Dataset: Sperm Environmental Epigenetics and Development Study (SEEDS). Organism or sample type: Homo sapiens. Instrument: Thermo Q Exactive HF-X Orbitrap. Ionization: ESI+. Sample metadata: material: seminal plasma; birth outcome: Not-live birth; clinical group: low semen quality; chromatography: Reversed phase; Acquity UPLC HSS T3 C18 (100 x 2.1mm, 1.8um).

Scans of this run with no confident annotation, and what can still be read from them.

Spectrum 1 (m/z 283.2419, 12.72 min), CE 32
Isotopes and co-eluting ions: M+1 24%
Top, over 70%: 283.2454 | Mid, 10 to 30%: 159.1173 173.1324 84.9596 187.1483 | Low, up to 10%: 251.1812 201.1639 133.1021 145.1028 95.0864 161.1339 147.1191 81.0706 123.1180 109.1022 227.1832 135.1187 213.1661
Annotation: Small ions: 173.1324 C13H17+, 159.1173 C12H15+.

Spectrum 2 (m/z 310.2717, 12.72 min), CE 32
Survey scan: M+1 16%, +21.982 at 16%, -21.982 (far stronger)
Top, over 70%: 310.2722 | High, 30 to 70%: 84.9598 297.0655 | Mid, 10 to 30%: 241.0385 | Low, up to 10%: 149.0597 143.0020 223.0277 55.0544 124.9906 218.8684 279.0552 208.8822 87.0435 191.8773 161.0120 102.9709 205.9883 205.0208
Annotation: Small ions: 87.0435 C4H7O2+, 55.0544 C4H7+.

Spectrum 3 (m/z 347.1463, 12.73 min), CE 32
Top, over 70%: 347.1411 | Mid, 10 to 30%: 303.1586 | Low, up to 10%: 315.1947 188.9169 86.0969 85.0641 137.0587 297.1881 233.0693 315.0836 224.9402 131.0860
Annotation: Small ions: 131.0860 C10H11+, 86.0969 C5H12N+. The spectrum may be mixed.

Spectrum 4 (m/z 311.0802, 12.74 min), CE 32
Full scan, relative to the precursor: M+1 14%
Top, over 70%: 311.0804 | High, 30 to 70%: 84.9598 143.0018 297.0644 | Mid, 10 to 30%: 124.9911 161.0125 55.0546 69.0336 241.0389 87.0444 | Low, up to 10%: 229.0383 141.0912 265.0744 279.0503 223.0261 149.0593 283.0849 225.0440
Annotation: Precursor loses CH2O2 to 265.0744. Small ions: 141.0912 C8H13O2+, 87.0444 C4H7O2+, 69.0336 C4H5O+, 55.0546 C4H7+.

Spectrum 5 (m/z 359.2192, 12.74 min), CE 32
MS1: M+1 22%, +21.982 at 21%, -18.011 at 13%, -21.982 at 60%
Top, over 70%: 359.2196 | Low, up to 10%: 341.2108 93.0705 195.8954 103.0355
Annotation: Tentative composition C20H32NaO4+. A better scan would help confirm this.

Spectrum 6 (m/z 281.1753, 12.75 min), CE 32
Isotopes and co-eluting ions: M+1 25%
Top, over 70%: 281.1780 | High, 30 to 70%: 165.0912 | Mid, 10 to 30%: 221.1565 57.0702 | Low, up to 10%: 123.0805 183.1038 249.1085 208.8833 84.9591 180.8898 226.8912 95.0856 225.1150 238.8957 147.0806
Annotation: Candidate ion formulas, none certain: C16H25O4+ (score 0.27, explains 43%). Small ions: 165.0912 C10H13O2+, 123.0805 C8H11O+, 95.0856 C7H11+, 57.0702 C4H9+.

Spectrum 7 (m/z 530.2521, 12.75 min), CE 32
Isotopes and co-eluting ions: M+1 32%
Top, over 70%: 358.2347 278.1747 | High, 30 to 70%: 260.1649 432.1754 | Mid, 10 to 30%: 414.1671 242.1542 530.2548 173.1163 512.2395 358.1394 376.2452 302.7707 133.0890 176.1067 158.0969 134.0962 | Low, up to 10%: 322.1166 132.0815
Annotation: Small ions: 158.0969 C11H12N+, 134.0962 C9H12N+, 132.0815 C9H10N+.

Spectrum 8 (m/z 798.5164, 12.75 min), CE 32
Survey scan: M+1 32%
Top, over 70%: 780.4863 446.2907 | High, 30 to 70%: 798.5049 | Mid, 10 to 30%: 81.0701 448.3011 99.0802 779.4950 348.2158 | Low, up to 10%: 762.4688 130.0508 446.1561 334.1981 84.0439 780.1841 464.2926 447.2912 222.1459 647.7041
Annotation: Small ions: 99.0802 C6H11O+, 84.0439 C4H6NO+, 81.0701 C6H9+.

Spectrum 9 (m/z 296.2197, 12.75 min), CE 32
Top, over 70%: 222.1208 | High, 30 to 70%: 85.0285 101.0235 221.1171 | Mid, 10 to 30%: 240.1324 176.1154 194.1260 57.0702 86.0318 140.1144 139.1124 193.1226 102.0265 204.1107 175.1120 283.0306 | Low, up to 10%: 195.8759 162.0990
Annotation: Likely inorganic or metal-containing ion. A better scan would help confirm this. Confidence 0.78. The spectrum may be mixed.

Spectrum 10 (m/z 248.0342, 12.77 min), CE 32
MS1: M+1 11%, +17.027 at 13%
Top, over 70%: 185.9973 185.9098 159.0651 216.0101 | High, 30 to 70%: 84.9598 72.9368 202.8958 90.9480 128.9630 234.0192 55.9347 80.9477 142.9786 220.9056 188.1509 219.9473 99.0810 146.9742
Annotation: Likely inorganic or metal-containing ion. Confidence 0.80.

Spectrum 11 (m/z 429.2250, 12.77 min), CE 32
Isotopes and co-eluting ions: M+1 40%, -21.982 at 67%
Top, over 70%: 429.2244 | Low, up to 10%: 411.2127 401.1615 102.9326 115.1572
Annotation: Tentative composition C23H34NaO6+.

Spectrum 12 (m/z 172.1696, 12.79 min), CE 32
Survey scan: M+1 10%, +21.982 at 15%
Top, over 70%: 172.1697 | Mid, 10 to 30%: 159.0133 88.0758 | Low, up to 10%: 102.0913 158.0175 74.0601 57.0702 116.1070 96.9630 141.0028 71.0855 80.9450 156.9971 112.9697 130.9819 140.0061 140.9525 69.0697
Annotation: The ion is C10H22NO+. Confidence 1.00.
Peak assignments: 172.1697: C10H22NO+ precursor | 116.1070: C6H14NO+ loss of C4H8 | 102.0913: C5H12NO+ loss of C5H10 | 88.0758: C4H10NO+ loss of C6H12 | 74.0601: C3H8NO+ loss of C7H14 | 71.0855: C5H11+ | 57.0702: C4H9+

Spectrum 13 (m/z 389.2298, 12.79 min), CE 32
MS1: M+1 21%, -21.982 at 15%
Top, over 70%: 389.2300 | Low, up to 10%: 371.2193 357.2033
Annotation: Tentative composition C21H34NaO5+. Confidence 0.89.
Ranked candidates for C21H34O5 [M+Na]+: Prostaglandin E2 methyl ester, CCCCCC(O)C=CC1C(O)CC(=O)C1CC=CCCCC(=O)OC: 0.08 | Arbaprostil, CCCCCC(C)(O)C=CC1C(O)CC(=O)C1CC=CCCCC(=O)O: 0.06 | none of these: 0.86
Peak assignments: 389.2300: C21H34NaO5+ precursor | 371.2193: C21H32NaO4+ loss of H2O | 357.2033: C20H30NaO4+ loss of CH4O

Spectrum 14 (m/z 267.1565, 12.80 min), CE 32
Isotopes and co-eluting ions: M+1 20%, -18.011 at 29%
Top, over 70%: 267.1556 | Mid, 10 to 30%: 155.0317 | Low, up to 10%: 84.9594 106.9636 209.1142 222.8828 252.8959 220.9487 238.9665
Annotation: Tentative composition C13H24NaO4+. Confidence 0.74.
Peak assignments: 267.1556: C13H24NaO4+ precursor | 209.1142: C10H18NaO3+ loss of C3H6O | 155.0317: C5H8NaO4+

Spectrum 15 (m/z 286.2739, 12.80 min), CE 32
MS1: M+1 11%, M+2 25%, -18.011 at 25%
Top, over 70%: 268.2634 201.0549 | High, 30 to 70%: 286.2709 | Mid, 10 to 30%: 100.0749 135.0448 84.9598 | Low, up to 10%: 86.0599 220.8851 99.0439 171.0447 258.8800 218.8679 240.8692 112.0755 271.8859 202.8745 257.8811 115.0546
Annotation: Precursor loses H2O to 268.2634. Small ions: 86.0599 C4H8NO+.

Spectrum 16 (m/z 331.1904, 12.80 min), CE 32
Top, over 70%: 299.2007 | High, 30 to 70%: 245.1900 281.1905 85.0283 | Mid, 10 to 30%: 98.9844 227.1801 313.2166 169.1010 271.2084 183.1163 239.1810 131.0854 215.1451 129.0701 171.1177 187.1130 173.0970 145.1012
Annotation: The ion is C20H27O4+. A better scan would help confirm this. The spectrum may be mixed.

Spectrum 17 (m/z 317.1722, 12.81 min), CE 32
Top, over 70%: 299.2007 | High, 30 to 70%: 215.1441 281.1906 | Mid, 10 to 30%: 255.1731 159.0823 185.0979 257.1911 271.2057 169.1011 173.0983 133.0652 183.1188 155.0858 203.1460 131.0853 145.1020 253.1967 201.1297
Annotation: Tentative composition C17H26NaO4+. A better scan would help confirm this. Some main peaks are unassigned, so the spectrum may be mixed. The spectrum may be mixed.

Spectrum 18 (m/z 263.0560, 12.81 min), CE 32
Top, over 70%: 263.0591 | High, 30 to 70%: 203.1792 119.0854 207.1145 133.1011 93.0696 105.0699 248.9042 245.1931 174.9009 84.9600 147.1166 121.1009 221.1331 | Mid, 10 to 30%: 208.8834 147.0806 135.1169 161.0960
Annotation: Likely inorganic or metal-containing ion. A better scan would help confirm this. Confidence 0.78. The spectrum may be mixed.

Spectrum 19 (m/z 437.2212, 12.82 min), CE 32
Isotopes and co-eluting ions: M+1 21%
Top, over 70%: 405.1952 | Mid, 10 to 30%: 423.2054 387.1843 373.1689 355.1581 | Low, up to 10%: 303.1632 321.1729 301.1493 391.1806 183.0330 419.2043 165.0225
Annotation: Candidate ion formulas, none certain: C21H33N4O4S+ (score 0.09, explains 92%). Precursor loses CH4O to 405.1952.

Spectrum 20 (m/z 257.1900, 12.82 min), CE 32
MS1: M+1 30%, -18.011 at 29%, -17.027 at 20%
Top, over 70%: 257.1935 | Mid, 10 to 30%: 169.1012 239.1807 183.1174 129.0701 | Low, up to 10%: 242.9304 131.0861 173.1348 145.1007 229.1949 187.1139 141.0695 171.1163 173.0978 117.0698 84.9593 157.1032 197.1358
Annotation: Precursor loses H2O to 239.1807, CO to 229.1949. Small ions: 171.1163 C13H15+, 169.1012 C13H13+, 145.1007 C11H13+, 141.0695 C11H9+, 131.0861 C10H11+, 129.0701 C10H9+, 117.0698 C9H9+.

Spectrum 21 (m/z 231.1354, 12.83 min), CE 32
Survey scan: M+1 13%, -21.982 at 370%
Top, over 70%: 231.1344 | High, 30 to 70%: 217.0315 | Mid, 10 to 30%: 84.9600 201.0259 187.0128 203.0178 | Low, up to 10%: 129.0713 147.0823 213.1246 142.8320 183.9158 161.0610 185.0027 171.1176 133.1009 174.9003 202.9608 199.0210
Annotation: Tentative composition C13H20NaO2+. Another ion of the same compound would help confirm this.

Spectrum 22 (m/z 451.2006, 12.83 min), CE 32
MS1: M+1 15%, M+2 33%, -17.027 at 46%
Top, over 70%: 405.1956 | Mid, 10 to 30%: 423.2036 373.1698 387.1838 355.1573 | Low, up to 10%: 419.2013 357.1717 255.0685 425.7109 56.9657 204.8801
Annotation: Candidate ion formulas, none certain: C29H27N2O3+ (score 0.21, explains 67%); C21H31N4O5S+ (score 0.11, explains 67%). Precursor loses CH2O2 to 405.1956, CH2O2 + H2O to 387.1838.

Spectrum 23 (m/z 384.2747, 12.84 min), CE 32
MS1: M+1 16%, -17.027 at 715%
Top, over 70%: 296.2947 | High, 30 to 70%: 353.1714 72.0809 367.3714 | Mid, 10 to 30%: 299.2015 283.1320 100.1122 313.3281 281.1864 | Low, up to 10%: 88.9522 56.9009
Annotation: Tentative composition C21H38NO5+. Confidence 0.78.
Peak assignments: 299.2015: C20H27O2+ loss of CH11NO3 | 296.2947: C19H38NO+ loss of C2O4 | 100.1122: C6H14N+ | 72.0809: C4H10N+

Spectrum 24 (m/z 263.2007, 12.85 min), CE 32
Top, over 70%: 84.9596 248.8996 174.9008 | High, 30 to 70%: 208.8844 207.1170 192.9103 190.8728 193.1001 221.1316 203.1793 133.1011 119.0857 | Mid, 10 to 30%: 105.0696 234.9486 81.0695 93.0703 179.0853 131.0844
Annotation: Tentative composition C17H27O2+. Another ion of the same compound would help confirm this. The spectrum may be mixed.

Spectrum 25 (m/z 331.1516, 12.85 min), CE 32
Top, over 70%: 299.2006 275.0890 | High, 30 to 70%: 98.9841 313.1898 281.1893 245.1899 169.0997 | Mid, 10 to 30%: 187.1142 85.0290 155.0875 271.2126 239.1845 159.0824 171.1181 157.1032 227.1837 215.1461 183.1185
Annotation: Tentative composition C17H24NaO5+. The spectrum may be mixed.
